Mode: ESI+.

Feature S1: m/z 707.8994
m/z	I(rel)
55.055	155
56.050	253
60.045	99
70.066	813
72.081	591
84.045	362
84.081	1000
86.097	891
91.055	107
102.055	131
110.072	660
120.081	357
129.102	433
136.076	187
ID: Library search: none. Formula: undetermined. Low-mass fragments fit 120.081 C8H10N+, 110.072 C5H8N3+, 102.055 C4H8NO2+, 91.055 C7H7+, 86.097 C5H12N+, 84.081 C5H10N+, 84.045 C4H6NO+, 72.081 C4H10N+, 70.066 C4H8N+, 60.045 C2H6NO+, 56.050 C3H6N+, 55.055 C4H7+. Elutes at 6.0 min.

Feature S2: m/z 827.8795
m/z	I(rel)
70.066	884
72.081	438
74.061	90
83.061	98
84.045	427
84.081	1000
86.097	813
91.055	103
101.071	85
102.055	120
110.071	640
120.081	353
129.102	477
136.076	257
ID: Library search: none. Formula: undetermined. Low-mass fragments fit 120.081 C8H10N+, 110.071 C5H8N3+, 102.055 C4H8NO2+, 101.071 C4H9N2O+, 91.055 C7H7+, 86.097 C5H12N+, 84.081 C5H10N+, 84.045 C4H6NO+, 83.061 C4H7N2+, 74.061 C3H8NO+, 72.081 C4H10N+, 70.066 C4H8N+. Elutes at 6.0 min.

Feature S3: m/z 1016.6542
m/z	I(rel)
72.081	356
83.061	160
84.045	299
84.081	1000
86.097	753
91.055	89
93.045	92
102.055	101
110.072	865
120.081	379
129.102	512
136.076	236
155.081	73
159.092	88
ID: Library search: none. Formula: undetermined. Low-mass fragments fit 159.092 C10H11N2+, 120.081 C8H10N+, 110.072 C5H8N3+, 102.055 C4H8NO2+, 93.045 C5H5N2+, 91.055 C7H7+, 86.097 C5H12N+, 84.081 C5H10N+, 84.045 C4H6NO+, 83.061 C4H7N2+, 72.081 C4H10N+. Elutes at 6.0 min.

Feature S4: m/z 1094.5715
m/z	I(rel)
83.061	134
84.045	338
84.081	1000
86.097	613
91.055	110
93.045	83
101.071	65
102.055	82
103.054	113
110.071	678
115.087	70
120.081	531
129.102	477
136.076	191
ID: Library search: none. Formula: undetermined. Low-mass fragments fit 120.081 C8H10N+, 115.087 C5H11N2O+, 110.071 C5H8N3+, 103.054 C8H7+, 102.055 C4H8NO2+, 101.071 C4H9N2O+, 93.045 C5H5N2+, 91.055 C7H7+, 86.097 C5H12N+, 84.081 C5H10N+, 84.045 C4H6NO+, 83.061 C4H7N2+. Elutes at 6.1 min.

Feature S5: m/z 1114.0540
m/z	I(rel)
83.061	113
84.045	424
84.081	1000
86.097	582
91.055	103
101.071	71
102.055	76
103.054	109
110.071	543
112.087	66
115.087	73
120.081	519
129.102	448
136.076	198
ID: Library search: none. Formula: undetermined. Low-mass fragments fit 120.081 C8H10N+, 115.087 C5H11N2O+, 112.087 C5H10N3+, 110.071 C5H8N3+, 103.054 C8H7+, 102.055 C4H8NO2+, 101.071 C4H9N2O+, 91.055 C7H7+, 86.097 C5H12N+, 84.081 C5H10N+, 84.045 C4H6NO+, 83.061 C4H7N2+. Elutes at 6.1 min.

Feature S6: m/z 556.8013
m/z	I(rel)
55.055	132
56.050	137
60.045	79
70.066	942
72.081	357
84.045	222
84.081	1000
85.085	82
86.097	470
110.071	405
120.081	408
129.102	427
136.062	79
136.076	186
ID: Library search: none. Formula: undetermined. Low-mass fragments fit 136.076 C8H10NO+, 120.081 C8H10N+, 110.071 C5H8N3+, 86.097 C5H12N+, 84.081 C5H10N+, 84.045 C4H6NO+, 72.081 C4H10N+, 70.066 C4H8N+, 60.045 C2H6NO+, 56.050 C3H6N+, 55.055 C4H7+. Elutes at 6.1 min.

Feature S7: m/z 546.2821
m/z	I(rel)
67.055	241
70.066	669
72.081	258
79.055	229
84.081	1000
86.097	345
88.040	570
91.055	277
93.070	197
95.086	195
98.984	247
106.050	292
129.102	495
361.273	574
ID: A weak lead: LPS 20:4, C26H44NO9P, [M+H]+. A better scan would help confirm this. Elutes at 6.1 min.
Peak formulas, by exact mass: m/z 361.273 C23H37O3+ (loss of C3H8NO6P) | m/z 106.050 C3H8NO3+ | m/z 98.984 H4O4P+ | m/z 95.086 C7H11+ | m/z 93.070 C7H9+ | m/z 91.055 C7H7+ | m/z 88.040 C3H6NO2+ | m/z 86.097 C5H12N+ | m/z 84.081 C5H10N+ | m/z 79.055 C6H7+ | m/z 72.081 C4H10N+ | m/z 70.066 C4H8N+ | m/z 67.055 C5H7+

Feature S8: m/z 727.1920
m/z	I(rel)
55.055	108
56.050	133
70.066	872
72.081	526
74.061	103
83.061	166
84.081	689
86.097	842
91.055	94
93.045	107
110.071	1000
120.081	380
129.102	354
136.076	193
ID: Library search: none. Formula: undetermined. Low-mass fragments fit 120.081 C8H10N+, 110.071 C5H8N3+, 93.045 C5H5N2+, 91.055 C7H7+, 86.097 C5H12N+, 84.081 C5H10N+, 83.061 C4H7N2+, 74.061 C3H8NO+, 72.081 C4H10N+, 70.066 C4H8N+, 56.050 C3H6N+, 55.055 C4H7+. Elutes at 6.1 min.

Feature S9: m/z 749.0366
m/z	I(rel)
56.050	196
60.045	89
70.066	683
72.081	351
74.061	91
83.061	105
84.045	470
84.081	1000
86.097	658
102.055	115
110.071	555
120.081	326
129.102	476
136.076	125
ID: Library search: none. Formula: undetermined. Low-mass fragments fit 120.081 C8H10N+, 110.071 C5H8N3+, 102.055 C4H8NO2+, 86.097 C5H12N+, 84.081 C5H10N+, 84.045 C4H6NO+, 83.061 C4H7N2+, 74.061 C3H8NO+, 72.081 C4H10N+, 70.066 C4H8N+, 60.045 C2H6NO+, 56.050 C3H6N+. Elutes at 6.1 min.

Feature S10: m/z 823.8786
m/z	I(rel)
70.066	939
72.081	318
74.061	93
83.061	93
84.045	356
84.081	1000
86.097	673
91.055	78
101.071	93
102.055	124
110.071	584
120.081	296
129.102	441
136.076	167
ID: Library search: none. Formula: undetermined. Low-mass fragments fit 120.081 C8H10N+, 110.071 C5H8N3+, 102.055 C4H8NO2+, 101.071 C4H9N2O+, 91.055 C7H7+, 86.097 C5H12N+, 84.081 C5H10N+, 84.045 C4H6NO+, 83.061 C4H7N2+, 74.061 C3H8NO+, 72.081 C4H10N+, 70.066 C4H8N+. Elutes at 6.1 min.

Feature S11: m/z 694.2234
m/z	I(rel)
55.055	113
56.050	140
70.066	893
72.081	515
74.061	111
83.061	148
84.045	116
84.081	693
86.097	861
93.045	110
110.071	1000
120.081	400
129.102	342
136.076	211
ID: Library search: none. Formula: undetermined. Low-mass fragments fit 120.081 C8H10N+, 110.071 C5H8N3+, 93.045 C5H5N2+, 86.097 C5H12N+, 84.081 C5H10N+, 84.045 C4H6NO+, 83.061 C4H7N2+, 74.061 C3H8NO+, 72.081 C4H10N+, 70.066 C4H8N+, 56.050 C3H6N+, 55.055 C4H7+. Elutes at 6.1 min.

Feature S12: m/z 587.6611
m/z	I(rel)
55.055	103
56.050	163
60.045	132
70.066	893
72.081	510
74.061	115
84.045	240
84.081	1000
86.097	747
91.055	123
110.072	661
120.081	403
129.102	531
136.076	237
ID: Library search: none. Formula: undetermined. Low-mass fragments fit 120.081 C8H10N+, 110.072 C5H8N3+, 91.055 C7H7+, 86.097 C5H12N+, 84.081 C5H10N+, 84.045 C4H6NO+, 74.061 C3H8NO+, 72.081 C4H10N+, 70.066 C4H8N+, 60.045 C2H6NO+, 56.050 C3H6N+, 55.055 C4H7+. Elutes at 6.1 min.

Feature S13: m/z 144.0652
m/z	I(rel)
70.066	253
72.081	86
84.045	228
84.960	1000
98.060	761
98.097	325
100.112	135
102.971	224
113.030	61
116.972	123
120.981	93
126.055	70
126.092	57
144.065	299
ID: The ion is C6H10NO3+. Elutes at 6.6 min.

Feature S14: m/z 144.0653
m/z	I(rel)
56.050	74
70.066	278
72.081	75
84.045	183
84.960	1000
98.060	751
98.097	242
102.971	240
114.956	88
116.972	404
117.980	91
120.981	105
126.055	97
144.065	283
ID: The ion is C6H10NO3+. Elutes at 7.1 min.

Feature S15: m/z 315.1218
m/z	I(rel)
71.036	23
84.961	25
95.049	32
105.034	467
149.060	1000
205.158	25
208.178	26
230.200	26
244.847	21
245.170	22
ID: [M+H]+ of C18H18O5, probably Diethylene glycol dibenzoate, O=C(OCCOCCOC(=O)c1ccccc1)c1ccccc1. Likely class: Benzene and substituted derivatives. Elutes at 7.5 min.
Candidates for C18H18O5 [M+H]+, with the chance of each: 0.85 Diethylene glycol dibenzoate, O=C(OCCOCCOC(=O)c1ccccc1)c1ccccc1 | 0.15 other
Peak formulas, by exact mass: m/z 149.060 C9H9O2+ (*CCOC(=O)c1ccccc1) | m/z 105.034 C7H5O+ benzoyl

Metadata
Sample origin: Golden Syrian hamster
Mass spectrometer: Q Exactive Plus
Run details: health: infected with Leishmania donovani; material: spleen; treatment: no antibiotics; method: C8 column, positive mode, Q Exactive Plus
Data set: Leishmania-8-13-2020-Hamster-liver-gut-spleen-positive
